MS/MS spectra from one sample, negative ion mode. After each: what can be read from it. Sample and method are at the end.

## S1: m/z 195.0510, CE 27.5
57.0346 3
59.0138 25 (C2H3O2-)
71.0136 17 (C3H3O2-)
72.9931 12 (C2HO3-)
75.0087 100 (C2H3O3-)
78.9590 2
85.0297 9 (C4H5O2-)
87.0088 11 (C3H3O3-)
89.0249 3
96.9600 93
99.0087 22 (C4H3O3- (C2H8O4 lost))
111.0090 3
129.0193 37 (C5H5O4- (CH6O3 lost))
159.0302 19 (C6H7O5- (2 H2O lost))
195.0510 59 (precursor)
Which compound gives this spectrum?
Ion formula probably C6H11O7-. The call may need more than this one scan.
Ranked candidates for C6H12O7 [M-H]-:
- 24% Gluconic acid, O=C(O)C(O)C(O)C(O)C(O)CO
- 3% 1,1,3,4,5,6-hexahydroxyhexan-2-one, O=C(C(O)O)C(O)C(O)C(O)CO
- 73% not listed

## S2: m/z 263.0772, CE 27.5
59.0139 100 (C2H3O2-)
159.0651 2
Which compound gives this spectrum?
Ion C10H15O8-, likely [M-H]- of C10H16O8; structure open.
Ranked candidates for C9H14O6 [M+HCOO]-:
- 11% triacetin, CC(=O)OCC(COC(C)=O)OC(C)=O
- 89% not listed

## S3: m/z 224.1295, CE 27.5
59.0139 15 (C2H3O2-)
61.9885 9
65.0384 3
80.0505 4 (C5H6N-)
102.9593 4
133.0011 4
224.1296 100 (precursor)
Annotation?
Ion formula probably C12H18NO3-.

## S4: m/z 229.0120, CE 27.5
59.0138 65 (C2H3O2-)
71.0138 47 (C3H3O2-)
72.9931 17 (C2HO3-)
78.9590 28 (O3P-)
85.0296 4 (C4H5O2-)
87.0088 94 (C3H3O3-)
89.0244 5 (C3H5O3-)
92.1075 5
96.9597 5
96.9696 23 (H2O4P-)
98.0246 5
99.0089 29 (C4H3O3-)
105.0195 13 (C3H5O4-)
111.0086 8 (C5H3O3-)
112.9883 47 (C4HO4-)
114.0562 7
115.0037 100 (C4H3O4-)
117.0193 5 (C4H5O4-)
129.0194 5 (C5H5O4- (H5O4P lost))
142.9985 15 (C5H3O5- (H7O3P lost))
156.8948 24
158.1768 4
161.0092 40
182.8715 4
Identity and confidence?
Ion formula probably C5H10O8P-. The call may need more than this one scan.
Ranked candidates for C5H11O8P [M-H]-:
- 19% Ribose-5-phosphate, O=CC(O)C(O)C(O)COP(=O)(O)O
- 7% Ribose 5-phosphate, O=P(O)(O)OCC1OC(O)C(O)C1O
- 5% ribose 1-phosphate, O=P(O)(O)OC1OC(CO)C(O)C1O
- 3% beta-Arabinose 1-phosphate, O=P(O)(O)OC1OCC(O)C(O)C1O
- 66% not listed

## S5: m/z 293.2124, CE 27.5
59.0141 1 (C2H3O2-)
89.8984 1
99.1109 1
111.0814 1 (C7H11O-)
174.1361 1
195.1391 15 (C12H19O2- (C6H10O lost))
205.1240 1 (C13H17O2- (C5H12O lost))
223.1344 9 (C13H19O3- (C5H10 lost))
242.2760 1
256.1319 6
275.2029 8
293.2128 100 (precursor)
What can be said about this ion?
A weak lead: FA 18:3;O, C18H30O3, [M-H]-.

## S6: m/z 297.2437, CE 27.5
59.0140 3 (C2H3O2-)
70.8853 1
116.9281 2
127.1130 1 (C8H15O-)
127.9841 1
153.1289 1 (C10H17O-)
171.1025 17 (C9H15O3-)
239.0533 1
279.2336 16 (C18H31O2- (H2O lost))
297.2438 100 (precursor)
Which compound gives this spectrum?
A weak lead: FA 18:1;O, C18H34O3, [M-H]-.

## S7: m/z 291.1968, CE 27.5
73.0294 73 (C3H5O2-)
92.1079 1
291.1971 100 (precursor)
Which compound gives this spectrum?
Ion C18H27O3-, likely [M-H]- of C18H28O3; structure open.
Ranked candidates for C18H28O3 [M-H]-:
- 14% methyl 3-(3,5-dibutyl-4-hydroxyphenyl)propanoate, CCCCc1cc(CCC(=O)OC)cc(CCCC)c1O
- 86% not listed

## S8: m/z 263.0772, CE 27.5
59.0138 100 (C2H3O2-)
Which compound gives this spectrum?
Ion C10H15O8-, likely [M-H]- of C10H16O8; structure open.

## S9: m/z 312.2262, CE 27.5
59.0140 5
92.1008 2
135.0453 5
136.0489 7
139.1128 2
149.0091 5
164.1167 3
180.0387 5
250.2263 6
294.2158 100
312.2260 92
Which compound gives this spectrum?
Neutral losses: H2O to 294.2158. Low-mass fragments fit 59.0140 C2H3O2-. Formula: undetermined. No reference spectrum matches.

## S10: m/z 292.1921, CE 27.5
156.1395 100 (C9H18NO- (*NC(=O)CCCCCCCC))
200.1293 3
Which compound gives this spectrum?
[M-H]- of C17H27NO3, probably Nonivamide, CCCCCCCCC(=O)NCc1ccc(O)c(OC)c1. Class: Phenols.
Ranked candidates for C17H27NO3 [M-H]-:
- 73% Nonivamide, CCCCCCCCC(=O)NCc1ccc(O)c(OC)c1
- 16% Nordihydrocapsaicin, COc1cc(CNC(=O)CCCCCC(C)C)ccc1O
- 11% not listed

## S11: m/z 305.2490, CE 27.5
54.0574 2
56.9128 2
59.0061 2
59.0138 14 (C2H3O2-)
85.9061 2
305.2489 100 (precursor)
Identity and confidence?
Ion C20H33O2-, likely [M-H]- of C20H34O2; structure open.

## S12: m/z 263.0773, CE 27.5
59.0139 100 (C2H3O2-)
158.0605 6
159.0644 12
203.0539 5
Annotation?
Ion C10H15O8-, likely [M-H]- of C10H16O8; structure open.
Ranked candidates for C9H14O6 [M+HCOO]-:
- 10% triacetin, CC(=O)OCC(COC(C)=O)OC(C)=O
- 90% not listed

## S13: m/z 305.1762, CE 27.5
57.0346 2
59.0139 13 (C2H3O2-)
65.0398 4 (C5H5-)
71.0503 9 (C4H7O-)
79.0554 17 (C6H7-)
97.0659 19 (C6H9O-)
106.0426 10
107.0503 4 (C7H7O-)
109.0661 2
117.0710 4
120.0581 6
121.0658 5 (C8H9O-)
123.0817 8 (C8H11O-)
125.0973 16 (C8H13O-)
135.0816 100 (C9H11O-)
137.0975 4 (C9H13O-)
205.1599 7 (C14H21O-)
249.1499 48 (C15H21O3- (C3H4O lost))
287.1657 10 (C18H23O3- (H2O lost))
305.1763 58 (precursor)
Identity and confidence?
A weak lead: FA 18:5;O2, C18H26O4, [M-H]-.

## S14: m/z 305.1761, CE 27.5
57.0346 10 (C3H5O-)
59.0139 4 (C2H3O2-)
69.0348 4
73.0474 2
93.0346 3
97.0296 2
97.0660 11 (C6H9O-)
100.0332 2
109.0660 4
117.0720 2
119.0504 9 (C8H7O-)
120.0581 20 (C8H8O-•)
120.1435 2
123.0454 18 (C7H7O2-)
123.0813 2
125.0974 18 (C8H13O-)
135.0816 94 (C9H11O-)
137.0969 3
141.1287 5 (C9H17O-)
147.0455 4 (C9H7O2-)
151.8768 2
161.0969 3
163.1120 2
175.0762 5 (C11H11O2-)
185.1185 95 (C10H17O3-)
189.1285 8 (C13H17O-)
192.9509 2
193.9487 2
205.1626 2
207.1047 2
243.1755 36 (C17H23O- (CH2O3 lost))
245.1553 3
269.1552 4 (C18H21O2- (2 H2O lost))
287.1656 100 (C18H23O3- (H2O lost))
305.1764 95 (precursor)
Identity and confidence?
Tentatively CC=C1C(=O)C=CC1CCC(=O)CCCCCCCC(=O)O or a related isomer (C18H26O4, [M-H]-). Class: Fatty Acyls.
Ranked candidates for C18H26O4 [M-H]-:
- 24% CC=C1C(=O)C=CC1CCC(=O)CCCCCCCC(=O)O
- 5% CCC1=C(C=CC(O)CC=CCCCCC(=O)O)C(=O)CC1
- 71% not listed

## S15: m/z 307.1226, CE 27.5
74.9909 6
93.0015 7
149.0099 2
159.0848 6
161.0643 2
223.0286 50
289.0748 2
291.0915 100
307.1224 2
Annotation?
Candidate ion formulas, none certain: C13H23O6S-, score 0.54. The first would be C13H24O6S as [M-H]-. If C13H23O6S-: main product ions: 291.0915 C12H19O6S-, 223.0286 C7H11O6S-, 159.0848 C8H15OS-, 93.0015 C2H5O2S-, 74.9909 C2H3OS-. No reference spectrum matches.

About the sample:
Source given for the study: Alsophila spinulosa
Instrument: Q Exactive
Title: Reference metabolome of Alsophila spinulosa, several tissues, redundant spectra removed
